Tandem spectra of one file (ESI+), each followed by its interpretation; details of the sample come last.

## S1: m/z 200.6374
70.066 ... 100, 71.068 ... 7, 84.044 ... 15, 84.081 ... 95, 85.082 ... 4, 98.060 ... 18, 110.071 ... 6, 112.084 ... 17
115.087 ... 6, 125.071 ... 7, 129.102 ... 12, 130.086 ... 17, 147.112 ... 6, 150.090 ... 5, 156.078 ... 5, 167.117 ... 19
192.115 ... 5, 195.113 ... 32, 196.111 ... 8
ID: Unknown. It comes off at 13 s.

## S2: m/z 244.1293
70.066 ... 41 (C4H8N+), 72.081 ... 12 (C4H10N+), 83.061 ... 37 (C4H7N2+), 84.044 ... 82 (C4H6NO+), 84.082 ... 28 (C5H10N+), 86.097 ... 57 (C5H12N+), 101.071 ... 9 (C4H9N2O+), 102.055 ... 8 (C4H8NO2+)
110.072 ... 21 (C5H8N3+), 112.087 ... 4 (C5H10N3+), 116.071 ... 100 (C5H10NO2+), 118.085 ... 12 (C5H12NO2+), 129.066 ... 8 (C5H9N2O2+), 129.102 ... 13 (C6H13N2O+), 130.050 ... 15 (C5H8NO3+), 130.086 ... 13 (C6H12NO2+)
133.062 ... 17 (C4H9N2O3+), 138.090 ... 5, 147.076 ... 5 (C5H11N2O3+), 147.114 ... 5, 148.060 ... 8 (C5H10NO4+), 180.112 ... 6 (C9H14N3O+), 181.100 ... 15, 183.113 ... 30 (C9H15N2O2+)
184.102 ... 4, 226.119 ... 22 (C10H16N3O3+), 227.103 ... 18 (C10H15N2O4+), 228.136 ... 12, 229.131 ... 4
ID: [M+H]+ of C10H17N3O4; a weak lead is glutaminylproline, NC(=O)CCC(N)C(=O)N1CCCC1C(=O)O or something close to it. Class: Carboxylic acids and derivatives. It comes off at 20 s.
Possible structures for C10H17N3O4 [M+H]+ (probability): 67% glutaminylproline, NC(=O)CCC(N)C(=O)N1CCCC1C(=O)O | 33% other

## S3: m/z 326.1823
70.066 ... 10 (C4H8N+), 86.097 ... 28 (C5H12N+), 93.044 ... 4 (C5H5N2+), 95.061 ... 6 (C5H7N2+), 110.071 ... 100 (C5H8N3+), 111.074 ... 5, 143.118 ... 42 (C7H15N2O+), 153.103 ... 5 (C8H13N2O+)
156.077 ... 95 (C6H10N3O2+), 157.080 ... 7, 182.091 ... 5 (C8H12N3O2+), 213.091 ... 9, 230.114 ... 32 (C9H16N3O4+), 247.156 ... 5 (C13H19N4O+), 269.161 ... 5 (C12H21N4O3+), 324.149 ... 5
ID: [M+H]+ of C14H23N5O4; a weak lead is CCC(C)C(NC(=O)CN)C(=O)NC(Cc1cnc[nH]1)C(=O)O or something close to it. Class: Polypeptides. It comes off at 22 s.
Possible structures for C14H23N5O4 [M+H]+ (probability): 38% CCC(C)C(NC(=O)CN)C(=O)NC(Cc1cnc[nH]1)C(=O)O | 5% CC(C)CC(NC(=O)CN)C(=O)NC(Cc1cnc[nH]1)C(=O)O | 57% other

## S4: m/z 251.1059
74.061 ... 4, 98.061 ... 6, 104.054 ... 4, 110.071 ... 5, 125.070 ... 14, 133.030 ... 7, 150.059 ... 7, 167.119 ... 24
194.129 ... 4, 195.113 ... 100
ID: Small ions: 98.061 C5H8NO+. It comes off at 23 s.

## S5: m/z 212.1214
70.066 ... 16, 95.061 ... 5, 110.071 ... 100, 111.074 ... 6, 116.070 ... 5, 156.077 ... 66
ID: Small ions: 95.061 C5H7N2+, 70.066 C4H8N+. Commonly read as 70.066 (proline immonium), though other structures fit. It comes off at 26 s.

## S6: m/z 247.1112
70.066 ... 100 (C4H8N+), 71.069 ... 6, 84.079 ... 4, 104.053 ... 5 (C4H10NS+), 110.071 ... 11, 116.070 ... 5 (C5H10NO2+), 130.050 ... 4 (C5H8NO3+), 133.032 ... 7 (C5H9O2S+)
150.058 ... 7 (C5H12NO2S+), 153.101 ... 9 (C8H13N2O+), 247.111 ... 11 (precursor)
ID: [M+H]+ of C10H18N2O3S; a weak lead is Prolyl-Methionine, CSCCC(NC(=O)C1CCCN1)C(=O)O or something close to it. Class: Carboxylic acids and derivatives. It comes off at 26 s.
Possible structures for C10H18N2O3S [M+H]+ (probability): 63% Prolyl-Methionine, CSCCC(NC(=O)C1CCCN1)C(=O)O | 37% other

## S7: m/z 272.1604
70.066 ... 68 (C4H8N+), 127.086 ... 100 (C6H11N2O+), 128.087 ... 5, 155.081 ... 23 (C7H11N2O2+), 169.133 ... 5 (C9H17N2O+), 215.139 ... 62 (C10H19N2O3+), 216.141 ... 5
ID: [M+H]+ of C12H21N3O4; a weak lead is Gly-Pro-Val, CC(C)C(NC(=O)C1CCCN1C(=O)CN)C(=O)O or something close to it. Class: Polypeptides. It comes off at 31 s.
Possible structures for C12H21N3O4 [M+H]+ (probability): 66% Gly-Pro-Val, CC(C)C(NC(=O)C1CCCN1C(=O)CN)C(=O)O | 34% other

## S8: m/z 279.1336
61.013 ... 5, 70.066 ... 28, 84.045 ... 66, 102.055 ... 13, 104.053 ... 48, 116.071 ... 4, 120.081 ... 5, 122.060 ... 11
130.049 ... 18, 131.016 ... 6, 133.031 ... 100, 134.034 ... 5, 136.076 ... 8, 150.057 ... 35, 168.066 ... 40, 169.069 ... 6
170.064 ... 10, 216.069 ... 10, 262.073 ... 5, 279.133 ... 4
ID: Ion formula C14H19N2O4+; adduct and structure open. This scan alone may not settle the call. Much of the strong signal is not assigned to this ion. It comes off at 31 s.

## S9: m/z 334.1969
74.060 ... 5 (C3H8NO+), 86.097 ... 21 (C5H12N+), 101.071 ... 10 (C4H9N2O+), 120.081 ... 22, 121.084 ... 11, 142.122 ... 16 (C8H16NO+), 143.119 ... 10 (C7H15N2O+), 149.059 ... 6 (C9H9O2+)
166.086 ... 9 (C9H12NO2+), 167.090 ... 7 (C6H15O5+), 187.144 ... 100 (C9H19N2O2+), 188.147 ... 6, 215.140 ... 6 (C10H19N2O3+)
ID: C14H28N3O6+; most likely C14H27N3O6 as [M+H]+. No structure assigned. Class: Polypeptides. This scan alone may not settle the call. It comes off at 35 s.
Possible structures for C14H27N3O6 [M+H]+ (probability): 16% Thr-Leu-Thr, CC(C)CC(NC(=O)C(N)C(C)O)C(=O)NC(C(=O)O)C(C)O | 9% Thr-Ile-Thr, CCC(C)C(NC(=O)C(N)C(C)O)C(=O)NC(C(=O)O)C(C)O | 75% other

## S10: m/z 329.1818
70.066 ... 10 (C4H8N+), 72.081 ... 12 (C4H10N+), 87.056 ... 5 (C3H7N2O+), 98.024 ... 6 (C4H4NO2+), 116.070 ... 40 (C5H10NO2+), 120.080 ... 8, 124.076 ... 10 (C7H10NO+), 127.086 ... 52 (C6H11N2O+)
141.102 ... 81 (C7H13N2O+), 142.104 ... 6, 152.070 ... 11 (C8H10NO2+), 169.097 ... 45 (C8H13N2O2+), 181.095 ... 4, 183.148 ... 14 (C10H19N2O+), 186.124 ... 100 (C8H16N3O2+), 187.126 ... 7
213.125 ... 6, 214.123 ... 8
ID: [M+H]+ of C14H24N4O5; a weak lead is Asn-Val-Pro, CC(C)C(NC(=O)C(N)CC(N)=O)C(=O)N1CCCC1C(=O)O or something close to it. Class: Carboxylic acids and derivatives. It comes off at 37 s.
Possible structures for C14H24N4O5 [M+H]+ (probability): 41% Asn-Val-Pro, CC(C)C(NC(=O)C(N)CC(N)=O)C(=O)N1CCCC1C(=O)O | 59% other

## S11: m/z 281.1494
72.082 ... 22 (C4H10N+), 91.054 ... 5 (C7H7+), 119.049 ... 13 (C8H7O+), 123.044 ... 21 (C7H7O2+), 136.075 ... 100 (C8H10NO+), 137.079 ... 6, 147.045 ... 9, 165.055 ... 32 (C9H9O3+)
182.082 ... 16 (C9H12NO3+)
ID: C14H21N2O4+; most likely C14H20N2O4 as [M+H]+. No structure assigned. It comes off at 38 s.
Possible structures for C14H20N2O4 [M+H]+ (probability): 30% Val-Tyr, CC(C)C(N)C(=O)NC(Cc1ccc(O)cc1)C(=O)O | 4% CCCC(N)C(=O)NC(Cc1ccc(O)cc1)C(=O)O | 66% other

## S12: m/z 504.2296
70.065 ... 12 (C4H8N+), 86.097 ... 21 (C5H12N+), 102.056 ... 9 (C4H8NO2+), 116.071 ... 13 (C5H10NO2+), 130.050 ... 35 (C5H8NO3+), 132.101 ... 7 (C6H14NO2+), 136.076 ... 17 (C8H10NO+), 147.076 ... 80 (C5H11N2O3+)
148.060 ... 17, 171.114 ... 6, 172.063 ... 5, 181.061 ... 14 (C8H9N2O3+), 183.149 ... 94 (C10H19N2O+), 184.151 ... 8, 197.127 ... 9 (C10H17N2O2+), 199.072 ... 13 (C8H11N2O4+)
211.144 ... 22 (C11H19N2O2+), 217.082 ... 100 (C8H13N2O5+), 218.084 ... 13, 229.154 ... 13 (C11H21N2O3+), 235.092 ... 13 (C8H15N2O6+), 243.133 ... 21 (C11H19N2O4+), 245.077 ... 68 (C9H13N2O6+), 246.080 ... 7
260.160 ... 31 (C11H22N3O4+), 261.163 ... 7, 268.165 ... 19 (C13H22N3O3+), 274.100 ... 7, 279.134 ... 15 (C14H19N2O4+), 283.124 ... 8 (C8H19N4O7+), 292.114 ... 6, 348.188 ... 6 (C13H26N5O6+)
355.194 ... 7, 405.198 ... 7 (C16H29N4O8+), 415.184 ... 6, 502.249 ... 31
ID: Ion formula probably C20H34N5O10+. It comes off at 40 s.

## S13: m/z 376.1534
70.066 ... 39 (C4H8N+), 84.045 ... 17 (C4H6NO+), 102.056 ... 8 (C4H8NO2+), 104.051 ... 6 (C4H10NS+), 110.072 ... 5 (C5H8N3+), 116.071 ... 10 (C5H10NO2+), 130.047 ... 4, 133.032 ... 17 (C5H9O2S+)
143.119 ... 5, 150.058 ... 35 (C5H12NO2S+), 153.106 ... 4, 156.101 ... 4 (C8H14NO2+), 181.097 ... 100 (C9H13N2O2+), 182.100 ... 6, 183.153 ... 4, 189.125 ... 7
199.108 ... 13 (C9H15N2O3+), 201.104 ... 6 (C9H17N2OS+), 209.091 ... 42 (C10H13N2O3+), 210.096 ... 9, 215.139 ... 7 (C10H19N2O3+), 229.154 ... 58 (C11H21N2O3+), 230.158 ... 11, 247.112 ... 66 (C10H19N2O3S+)
248.114 ... 5
ID: Ion formula probably C15H26N3O6S+. It comes off at 41 s.
Possible structures for C15H25N3O6S [M+H]+ (probability): 32% Glu-Pro-Met, CSCCC(NC(=O)C1CCCN1C(=O)C(N)CCC(=O)O)C(=O)O | 5% Pro-Glu-Met, CSCCC(NC(=O)C(CCC(=O)O)NC(=O)C1CCCN1)C(=O)O | 63% other

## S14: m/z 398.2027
86.097 ... 14 (C5H12N+), 110.071 ... 69 (C5H8N3+), 111.073 ... 5, 120.079 ... 4, 156.076 ... 100 (C6H10N3O2+), 157.078 ... 12, 227.115 ... 6, 231.172 ... 5
235.120 ... 6, 253.129 ... 11 (C11H17N4O3+), 398.203 ... 11 (precursor)
ID: [M+H]+ of C17H27N5O6; a weak lead is CC(C)CC(NC(=O)C(N)CCC(=O)O)C(=O)NC(Cc1cnc[nH]1)C(=O)O or something close to it. It comes off at 46 s.

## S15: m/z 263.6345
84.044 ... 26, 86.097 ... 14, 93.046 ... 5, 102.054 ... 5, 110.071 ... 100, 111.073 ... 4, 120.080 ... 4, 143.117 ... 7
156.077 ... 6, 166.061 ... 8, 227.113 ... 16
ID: Unknown. It comes off at 47 s.

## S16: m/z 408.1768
70.066 ... 9 (C4H8N+), 136.076 ... 42 (C8H10NO+), 233.127 ... 5 (C13H17N2O2+), 245.113 ... 100 (C10H17N2O5+), 246.117 ... 10
ID: [M+H]+ of C19H25N3O7; probably Tyr-Pro-Glu, NC(Cc1ccc(O)cc1)C(=O)N1CCCC1C(=O)NC(CCC(=O)O)C(=O)O or a near isomer. It comes off at 48 s.
Possible structures for C19H25N3O7 [M+H]+ (probability): 76% Tyr-Pro-Glu, NC(Cc1ccc(O)cc1)C(=O)N1CCCC1C(=O)NC(CCC(=O)O)C(=O)O | 24% other

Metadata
Source given for the study: food metagenome
Acquired on: maXis
Material: food
Method: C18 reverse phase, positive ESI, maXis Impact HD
Extract: ethanol-water
Project: GFOP - Food - Plate1-26;28
Tags: Food, Global FoodOmics, GFOP, Beverage
MassIVE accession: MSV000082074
